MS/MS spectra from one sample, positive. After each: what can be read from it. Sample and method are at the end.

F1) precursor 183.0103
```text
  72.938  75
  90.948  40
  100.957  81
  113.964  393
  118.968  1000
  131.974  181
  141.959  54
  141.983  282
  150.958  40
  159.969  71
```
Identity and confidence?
Reads as inorganic or metal-containing ion. (p = 0.80). Retention 494 s.

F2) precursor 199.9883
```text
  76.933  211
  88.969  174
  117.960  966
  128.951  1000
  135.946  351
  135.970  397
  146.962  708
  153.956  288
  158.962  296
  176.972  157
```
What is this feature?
Reads as inorganic or metal-containing ion. (p = 0.80). Retention 498 s.

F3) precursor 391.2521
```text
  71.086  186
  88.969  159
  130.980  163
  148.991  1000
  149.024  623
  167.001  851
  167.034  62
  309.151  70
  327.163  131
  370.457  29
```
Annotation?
Tentative composition C20H39O5S+. Another ion of the same compound would help confirm this. (p = 0.72). Retention 503 s.
Peaks: m/z 71.086 C5H11+ | m/z 88.969 C2HO2S+ | m/z 130.980 C4H3O3S+ | m/z 148.991 C4H5O4S+ | m/z 167.001 C4H7O5S+

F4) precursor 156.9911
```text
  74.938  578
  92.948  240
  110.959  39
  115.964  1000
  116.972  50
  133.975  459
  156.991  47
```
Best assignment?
Reads as inorganic or metal-containing ion. (p = 0.80). Retention 509 s.

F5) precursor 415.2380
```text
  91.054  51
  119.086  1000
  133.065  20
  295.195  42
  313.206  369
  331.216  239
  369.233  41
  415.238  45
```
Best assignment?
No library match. Candidate ion formulas, none certain: C19H35N4O4S+ 0.63. The first would be C19H34N4O4S as [M+H]+. Under C19H35N4O4S+: peaks explained: 369.233 C18H33N4O2S+, 331.216 C15H31N4O2S+, 313.206 C15H29N4OS+, 119.086 C9H11+, 91.054 C7H7+. Retention 512 s.

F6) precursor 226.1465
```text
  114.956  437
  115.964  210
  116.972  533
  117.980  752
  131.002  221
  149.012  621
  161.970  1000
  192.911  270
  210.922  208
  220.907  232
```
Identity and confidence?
Reads as inorganic or metal-containing ion. (p = 0.80). Retention 513 s.

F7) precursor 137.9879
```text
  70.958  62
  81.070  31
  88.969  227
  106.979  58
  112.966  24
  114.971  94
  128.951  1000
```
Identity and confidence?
Reads as inorganic or metal-containing ion. (p = 0.80). Retention 514 s.

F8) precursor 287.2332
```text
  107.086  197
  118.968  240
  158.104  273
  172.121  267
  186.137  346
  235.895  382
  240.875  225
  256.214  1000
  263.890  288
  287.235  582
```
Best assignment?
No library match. No formula scored well. By mass alone: 107.086 C8H11+. Retention 515 s.

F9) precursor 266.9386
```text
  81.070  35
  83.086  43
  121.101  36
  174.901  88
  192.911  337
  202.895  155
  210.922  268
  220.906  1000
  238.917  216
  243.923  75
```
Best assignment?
Reads as inorganic or metal-containing ion. (p = 0.80). Retention 522 s.

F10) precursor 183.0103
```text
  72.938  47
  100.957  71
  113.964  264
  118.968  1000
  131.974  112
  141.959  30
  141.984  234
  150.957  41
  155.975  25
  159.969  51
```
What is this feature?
Reads as inorganic or metal-containing ion. (p = 0.80). Retention 522 s.

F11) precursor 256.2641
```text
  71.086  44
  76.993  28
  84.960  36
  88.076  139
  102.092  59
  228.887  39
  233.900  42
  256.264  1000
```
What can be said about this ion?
[M+H]+ of C16H33NO; a weak lead is 4-Dodecylmorpholine, CCCCCCCCCCCCN1CCOCC1 or something close to it. (p = 0.56). Retention 537 s.
Peaks: m/z 71.086 C5H11+ | m/z 88.076 C4H10NO+ | m/z 102.092 C5H12NO+ | m/z 256.264 C16H34NO+ (precursor)
Structure candidates for C16H33NO [M+H]+, most likely first: 4-Dodecylmorpholine, CCCCCCCCCCCCN1CCOCC1 (0.43) | Palmitamide, CCCCCCCCCCCCCCCC(N)=O (0.11) | something else (0.46)

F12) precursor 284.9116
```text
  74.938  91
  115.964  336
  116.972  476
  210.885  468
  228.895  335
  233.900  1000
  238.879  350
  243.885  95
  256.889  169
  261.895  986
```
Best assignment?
Reads as inorganic or metal-containing ion. (p = 0.80). Retention 550 s.

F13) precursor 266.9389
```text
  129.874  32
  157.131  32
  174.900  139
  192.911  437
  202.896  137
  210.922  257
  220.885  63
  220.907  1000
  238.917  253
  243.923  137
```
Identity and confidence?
Reads as inorganic or metal-containing ion. (p = 0.80). Retention 554 s.

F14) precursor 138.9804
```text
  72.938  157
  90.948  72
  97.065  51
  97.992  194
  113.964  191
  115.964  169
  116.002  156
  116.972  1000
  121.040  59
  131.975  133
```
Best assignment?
Reads as inorganic or metal-containing ion. (p = 0.80). Retention 567 s.

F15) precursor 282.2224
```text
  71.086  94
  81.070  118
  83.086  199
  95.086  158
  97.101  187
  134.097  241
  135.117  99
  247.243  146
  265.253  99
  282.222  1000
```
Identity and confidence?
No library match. Candidate ion formulas, none certain: C20H28N+ 0.53. The first would be C20H27N as [M+H]+. Under C20H28N+: main product ions: 135.117 C10H15+, 134.097 C9H12N+, 97.101 C7H13+, 95.086 C7H11+, 83.086 C6H11+, 81.070 C6H9+, 71.086 C5H11+. Retention 568 s.

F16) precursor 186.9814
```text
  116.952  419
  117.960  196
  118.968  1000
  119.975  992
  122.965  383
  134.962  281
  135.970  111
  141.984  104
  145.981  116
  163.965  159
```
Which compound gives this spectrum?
Reads as inorganic or metal-containing ion. (p = 0.80). Retention 578 s.

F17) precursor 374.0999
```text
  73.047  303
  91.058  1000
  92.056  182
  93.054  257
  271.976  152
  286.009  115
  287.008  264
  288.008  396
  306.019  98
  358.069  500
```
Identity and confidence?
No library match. No formula scored well. By mass alone: 93.054 C3H9O3+. Retention 586 s.

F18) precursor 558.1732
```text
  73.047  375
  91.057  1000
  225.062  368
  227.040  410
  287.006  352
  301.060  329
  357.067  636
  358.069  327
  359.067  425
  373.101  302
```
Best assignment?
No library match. No formula scored well. Retention 587 s.

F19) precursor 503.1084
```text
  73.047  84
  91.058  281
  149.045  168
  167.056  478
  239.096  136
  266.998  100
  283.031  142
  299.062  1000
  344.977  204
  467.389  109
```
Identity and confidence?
Reads as siloxane background ion. (p = 0.95). Retention 587 s.

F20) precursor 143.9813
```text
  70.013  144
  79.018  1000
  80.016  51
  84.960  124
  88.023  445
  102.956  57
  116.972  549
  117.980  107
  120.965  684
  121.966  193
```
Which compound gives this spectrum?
Reads as inorganic or metal-containing ion. (p = 0.80). Retention 588 s.

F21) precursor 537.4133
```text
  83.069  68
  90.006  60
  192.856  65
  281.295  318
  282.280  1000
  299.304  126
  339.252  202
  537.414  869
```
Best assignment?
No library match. No formula scored well. Retention 600 s.

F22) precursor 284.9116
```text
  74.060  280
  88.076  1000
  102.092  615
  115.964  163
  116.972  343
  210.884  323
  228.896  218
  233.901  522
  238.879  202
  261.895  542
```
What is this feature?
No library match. No formula scored well. By mass alone: 74.060 C3H8NO+. Retention 601 s.

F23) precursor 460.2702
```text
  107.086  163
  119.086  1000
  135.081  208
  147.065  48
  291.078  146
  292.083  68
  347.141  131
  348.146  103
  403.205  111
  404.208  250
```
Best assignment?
Tentative composition C26H38NO6+. (p = 0.72). Retention 622 s.
Peaks: m/z 107.086 C8H11+ | m/z 119.086 C9H11+ | m/z 135.081 C9H11O+ | m/z 147.065 C6H11O4+ | m/z 348.146 C18H22NO6+ | m/z 404.208 C22H30NO6+ (loss of C4H8)

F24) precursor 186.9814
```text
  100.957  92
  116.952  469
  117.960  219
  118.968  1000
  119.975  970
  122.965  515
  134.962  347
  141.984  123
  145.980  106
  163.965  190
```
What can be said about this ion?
Reads as inorganic or metal-containing ion. (p = 0.80). Retention 647 s.

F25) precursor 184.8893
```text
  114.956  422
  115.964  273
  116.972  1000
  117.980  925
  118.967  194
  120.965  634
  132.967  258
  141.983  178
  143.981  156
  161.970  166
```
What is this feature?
Reads as inorganic or metal-containing ion. (p = 0.80). Retention 653 s.

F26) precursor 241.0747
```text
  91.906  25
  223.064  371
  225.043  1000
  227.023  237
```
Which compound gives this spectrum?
Reads as siloxane background ion. (p = 0.95). Retention 672 s.

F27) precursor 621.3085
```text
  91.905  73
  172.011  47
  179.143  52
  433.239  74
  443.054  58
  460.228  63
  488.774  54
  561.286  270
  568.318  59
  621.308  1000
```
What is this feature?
Tentative composition C37H41N4O5+. (p = 0.50). Retention 697 s.
Peaks: m/z 172.011 C5H4N2O5+• | m/z 179.143 C12H19O+ | m/z 460.228 C32H30NO2+ | m/z 561.286 C35H37N4O3+ (loss of C2H4O2) | m/z 621.308 C37H41N4O5+ (precursor)

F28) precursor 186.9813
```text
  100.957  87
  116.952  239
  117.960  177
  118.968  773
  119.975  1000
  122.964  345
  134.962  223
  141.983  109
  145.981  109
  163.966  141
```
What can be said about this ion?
Reads as inorganic or metal-containing ion. (p = 0.80). Retention 725 s.

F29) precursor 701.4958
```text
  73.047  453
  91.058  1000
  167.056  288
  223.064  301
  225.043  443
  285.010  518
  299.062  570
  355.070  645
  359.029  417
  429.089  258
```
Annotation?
Reads as siloxane background ion. (p = 0.95). Retention 737 s.

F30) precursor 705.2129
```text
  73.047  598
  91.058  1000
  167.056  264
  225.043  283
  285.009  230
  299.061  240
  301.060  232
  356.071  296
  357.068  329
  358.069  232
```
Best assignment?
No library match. No formula scored well. Retention 739 s.

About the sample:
The study covers: Homo sapiens, Solanum lycopersicum
Mass spectrometer: Q Exactive
Extract: 70/30 methanol/water, SPE
Group: mixture percent fecal 1_fecal 2_tomato_serum: 0_0_0_100
Material: human serum (NIST SRM 1950)
Method: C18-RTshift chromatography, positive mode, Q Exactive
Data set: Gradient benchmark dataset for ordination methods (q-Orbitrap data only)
